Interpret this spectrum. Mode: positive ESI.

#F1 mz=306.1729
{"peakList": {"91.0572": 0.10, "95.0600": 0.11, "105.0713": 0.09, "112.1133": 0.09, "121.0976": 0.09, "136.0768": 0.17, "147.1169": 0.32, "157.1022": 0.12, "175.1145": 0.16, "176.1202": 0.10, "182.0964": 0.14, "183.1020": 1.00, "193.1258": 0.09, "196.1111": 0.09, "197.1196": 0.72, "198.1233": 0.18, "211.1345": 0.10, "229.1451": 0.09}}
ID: Fragments with one fitting formula: 112.1133 C7H14N+. No confident formula. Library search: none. Observed at 3.7 min.

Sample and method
Source: Mus musculus
Acquired on: impact
Material: caecum tissue
Health: healthy
Extract: methanol-water (1:1)
Method: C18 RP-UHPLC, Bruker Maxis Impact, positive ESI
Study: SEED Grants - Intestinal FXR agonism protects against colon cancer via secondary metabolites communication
Tags: SEED Grants, Mouse, GNPS, Metabolomics
